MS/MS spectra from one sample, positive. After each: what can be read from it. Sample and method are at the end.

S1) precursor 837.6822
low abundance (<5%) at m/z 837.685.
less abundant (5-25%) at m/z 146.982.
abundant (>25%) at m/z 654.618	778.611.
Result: Likely the lipid SM 42:1;O2 (C47H95N2O6P, [M+Na]+). Confidence 0.83. Elutes at 24.3 min.
Peaks:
146.982: C2H5NaO4P+
778.611: C44H86NNaO6P+ loss of C3H9N
837.685: C47H95N2NaO6P+ (precursor)

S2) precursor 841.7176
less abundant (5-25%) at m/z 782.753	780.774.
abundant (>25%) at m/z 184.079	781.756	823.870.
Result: Ion formula C49H98N2O6P+; adduct and structure open. A better scan would help confirm this. Much of the strong signal is not assigned to this ion. Elutes at 24.3 min.

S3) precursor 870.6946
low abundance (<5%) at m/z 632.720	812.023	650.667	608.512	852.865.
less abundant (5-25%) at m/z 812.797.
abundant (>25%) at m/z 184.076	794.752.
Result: Likely the lipid PC 42:2 (C50H96NO8P, [M+H]+). Confidence 0.79. Elutes at 24.4 min.
Peaks:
184.076: C12H10NO+

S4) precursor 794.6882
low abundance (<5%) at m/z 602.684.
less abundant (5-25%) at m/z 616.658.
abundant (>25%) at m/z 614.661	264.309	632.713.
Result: Likely the lipid HexCer 42:1;O2 (C48H93NO8, [M+H-H2O]+). Confidence 0.78. Elutes at 24.4 min.
Peaks:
614.661: C43H84N+ loss of C5H8O7

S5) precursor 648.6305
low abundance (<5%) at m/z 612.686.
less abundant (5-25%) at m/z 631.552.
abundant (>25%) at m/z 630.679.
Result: Ion formula C42H82NO3+; adduct and structure open. A better scan would help confirm this. Much of the strong signal is not assigned to this ion. Elutes at 24.5 min.

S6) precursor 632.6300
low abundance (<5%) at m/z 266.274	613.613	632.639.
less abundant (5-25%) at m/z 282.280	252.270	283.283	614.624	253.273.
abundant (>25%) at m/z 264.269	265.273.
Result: Reads as inorganic or metal-containing ion. A better scan would help confirm this. Confidence 0.77. Elutes at 24.5 min.

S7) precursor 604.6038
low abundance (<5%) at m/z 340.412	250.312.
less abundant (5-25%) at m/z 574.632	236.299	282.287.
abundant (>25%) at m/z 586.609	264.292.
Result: Best ion formula, uncertain: C40H78NO2+. A better scan would help confirm this. Much of the strong signal is not assigned to this ion. Elutes at 24.5 min.

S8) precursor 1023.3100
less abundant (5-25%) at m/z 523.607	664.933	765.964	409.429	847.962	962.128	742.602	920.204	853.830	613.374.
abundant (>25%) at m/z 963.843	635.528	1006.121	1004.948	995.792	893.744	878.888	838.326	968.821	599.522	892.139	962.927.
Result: Best ion formula, uncertain: C45H55N2O25+. Another ion of the same compound would help confirm this. Much of the strong signal is not assigned to this ion. Elutes at 24.6 min.

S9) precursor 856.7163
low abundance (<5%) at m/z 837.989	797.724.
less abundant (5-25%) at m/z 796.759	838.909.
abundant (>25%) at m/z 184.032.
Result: Best ion formula, uncertain: C50H99NO7P+. A better scan would help confirm this. Elutes at 24.7 min.

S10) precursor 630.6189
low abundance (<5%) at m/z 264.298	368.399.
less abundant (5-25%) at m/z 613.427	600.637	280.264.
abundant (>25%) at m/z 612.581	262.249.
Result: Ion formula C42H80NO2+; adduct and structure open. A better scan would help confirm this. Elutes at 24.8 min.

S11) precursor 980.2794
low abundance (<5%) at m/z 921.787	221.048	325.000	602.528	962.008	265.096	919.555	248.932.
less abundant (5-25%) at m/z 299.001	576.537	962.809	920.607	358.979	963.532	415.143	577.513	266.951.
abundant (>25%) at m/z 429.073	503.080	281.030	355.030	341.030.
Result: Reads as siloxane background ion. A better scan would help confirm this. Confidence 0.93. Elutes at 24.8 min.

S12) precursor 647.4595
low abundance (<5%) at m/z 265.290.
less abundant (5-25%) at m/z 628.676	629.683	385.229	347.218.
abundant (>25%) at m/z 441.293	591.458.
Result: [M+H]+ of C42H63O3P; best candidate, uncertain: Irgafos 168, CC(C)(C)c1ccc(OP(Oc2ccc(C(C)(C)C)cc2C(C)(C)C)Oc2ccc(C(C)(C)C)cc2C(C)(C)C)c(C(C)(C)C)c1. Confidence 0.66. Elutes at 24.8 min.
Ranked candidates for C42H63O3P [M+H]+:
66% Irgafos 168, CC(C)(C)c1ccc(OP(Oc2ccc(C(C)(C)C)cc2C(C)(C)C)Oc2ccc(C(C)(C)C)cc2C(C)(C)C)c(C(C)(C)C)c1
34% something else
Peaks:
265.290: C19H37+

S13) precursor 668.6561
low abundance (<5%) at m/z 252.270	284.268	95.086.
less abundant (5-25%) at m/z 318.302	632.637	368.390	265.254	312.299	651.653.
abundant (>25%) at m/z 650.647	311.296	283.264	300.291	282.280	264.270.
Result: Likely the lipid Cer 42:0;O3 (C42H85NO4, [M+H]+). Confidence 0.75. Elutes at 24.8 min.
Peaks:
252.270: C17H34N+
264.270: C18H34N+
265.254: C18H33O+
282.280: C18H36NO+
283.264: C18H35O2+
300.291: C18H38NO2+
311.296: C20H39O2+
318.302: C18H40NO3+
368.390: C24H50NO+
632.637: C42H82NO2+ loss of 2 H2O
650.647: C42H84NO3+ loss of H2O

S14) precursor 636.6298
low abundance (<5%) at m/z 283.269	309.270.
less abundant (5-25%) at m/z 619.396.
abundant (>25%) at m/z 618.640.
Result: Ion formula C41H82NO3+; adduct and structure open. A better scan would help confirm this. Much of the strong signal is not assigned to this ion. Elutes at 24.9 min.

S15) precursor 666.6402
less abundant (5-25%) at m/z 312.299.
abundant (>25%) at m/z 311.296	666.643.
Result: Best ion formula, uncertain: C42H84NO4+. Confidence 0.64. Elutes at 24.9 min.
Ranked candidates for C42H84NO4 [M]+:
30% dimethylbis[2-(octadecanoyloxy)ethyl]azanium, CCCCCCCCCCCCCCCCCC(=O)OCC[N+](C)(C)CCOC(=O)CCCCCCCCCCCCCCCCC
70% something else
Peaks:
311.296: C20H39O2+
666.643: C42H84NO4+ (precursor)

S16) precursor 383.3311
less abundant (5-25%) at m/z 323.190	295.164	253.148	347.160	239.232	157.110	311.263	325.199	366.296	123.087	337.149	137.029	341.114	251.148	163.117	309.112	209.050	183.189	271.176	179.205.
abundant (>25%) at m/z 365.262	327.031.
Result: Best ion formula, uncertain: C27H43O+. A better scan would help confirm this. Elutes at 25.0 min.

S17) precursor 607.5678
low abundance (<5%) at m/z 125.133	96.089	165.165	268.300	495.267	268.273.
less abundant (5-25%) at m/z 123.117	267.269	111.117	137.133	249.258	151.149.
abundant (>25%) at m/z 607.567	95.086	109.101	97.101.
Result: Ion formula C39H75O4+; adduct and structure open. Likely class: Glycerolipids. Confidence 1.00. Elutes at 25.0 min.
Peaks:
95.086: C7H11+
97.101: C7H13+
109.101: C8H13+
111.117: C8H15+
123.117: C9H15+
125.133: C9H17+
137.133: C10H17+
151.149: C11H19+
165.165: C12H21+
249.258: C18H33+
267.269: C18H35O+
607.567: C39H75O4+ (precursor)

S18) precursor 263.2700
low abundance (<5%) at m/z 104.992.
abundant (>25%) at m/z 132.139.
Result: Best ion formula, uncertain: C14H35N2O2+. Confidence 0.74. Elutes at 25.1 min.
Peaks:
132.139: C7H18NO+ loss of C7H17NO

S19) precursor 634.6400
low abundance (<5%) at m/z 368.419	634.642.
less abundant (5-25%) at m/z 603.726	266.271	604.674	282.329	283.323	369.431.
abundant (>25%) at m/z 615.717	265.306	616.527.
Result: Best ion formula, uncertain: C42H82NO2+. The selected precursor is its M+2 isotope peak. Elutes at 25.3 min.

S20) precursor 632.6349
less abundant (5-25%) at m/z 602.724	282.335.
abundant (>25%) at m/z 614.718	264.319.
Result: Best ion formula, uncertain: C42H82NO2+. A better scan would help confirm this. Much of the strong signal is not assigned to this ion. Elutes at 25.3 min.

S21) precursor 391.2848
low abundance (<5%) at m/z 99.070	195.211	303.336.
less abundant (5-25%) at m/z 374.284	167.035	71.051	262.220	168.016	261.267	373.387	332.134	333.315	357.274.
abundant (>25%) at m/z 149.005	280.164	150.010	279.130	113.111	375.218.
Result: Ion formula C24H39O4+; adduct and structure open. A better scan would help confirm this. Much of the strong signal is not assigned to this ion. Elutes at 25.3 min.

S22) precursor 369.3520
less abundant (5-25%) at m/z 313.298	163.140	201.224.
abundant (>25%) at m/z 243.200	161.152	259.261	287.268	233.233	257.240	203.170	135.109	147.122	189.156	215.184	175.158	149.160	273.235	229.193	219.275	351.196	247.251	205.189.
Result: Ion formula C27H45+; adduct and structure open. A better scan would help confirm this. Much of the strong signal is not assigned to this ion. Elutes at 25.4 min.

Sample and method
Sample origin: Homo sapiens
Acquired on: LTQ Velos ETD
Study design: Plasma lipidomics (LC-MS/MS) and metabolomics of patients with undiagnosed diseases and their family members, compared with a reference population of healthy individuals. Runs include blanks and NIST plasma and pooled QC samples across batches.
Sample metadata: method: LC-MS/MS lipidomics, positive mode; material: blood plasma
Project: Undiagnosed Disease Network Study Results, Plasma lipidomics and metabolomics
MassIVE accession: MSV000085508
